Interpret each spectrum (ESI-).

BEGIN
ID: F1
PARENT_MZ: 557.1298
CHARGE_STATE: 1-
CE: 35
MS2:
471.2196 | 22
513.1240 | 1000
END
Ion formula probably C27H25O13-. A better scan would help confirm this. Some main peaks are unassigned, so the spectrum may be mixed. Elutes at 60.3 min.

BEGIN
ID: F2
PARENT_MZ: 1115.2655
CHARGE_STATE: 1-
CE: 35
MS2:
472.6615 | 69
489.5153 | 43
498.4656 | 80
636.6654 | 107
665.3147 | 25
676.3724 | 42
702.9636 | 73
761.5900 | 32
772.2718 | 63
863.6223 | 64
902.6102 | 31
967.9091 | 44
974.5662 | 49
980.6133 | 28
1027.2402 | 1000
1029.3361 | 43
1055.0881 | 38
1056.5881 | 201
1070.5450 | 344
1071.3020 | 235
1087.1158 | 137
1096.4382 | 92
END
Ion formula probably C54H51O26-. This ion alone may not settle the call. Some main peaks are unassigned, so the spectrum may be mixed. Elutes at 60.3 min.

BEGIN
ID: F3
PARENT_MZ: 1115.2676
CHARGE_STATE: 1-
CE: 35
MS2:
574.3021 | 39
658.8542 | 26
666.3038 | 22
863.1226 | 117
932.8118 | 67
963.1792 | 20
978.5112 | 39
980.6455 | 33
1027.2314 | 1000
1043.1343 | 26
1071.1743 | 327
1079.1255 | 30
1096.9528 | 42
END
Ion formula probably C54H51O26-. This ion alone may not settle the call. Elutes at 60.3 min.

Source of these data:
Listed for the study as a whole: Petroselinum crispum, blank sample
Mass spectrometer: LTQ-FT (Thermo Fisher Scientific)
Sample: treatment: cultivation shelf grown, 34S labeled; organism: Petroselinum crispum; cultivar: Paramount
Title: LC-MS analysis of parsley
Repository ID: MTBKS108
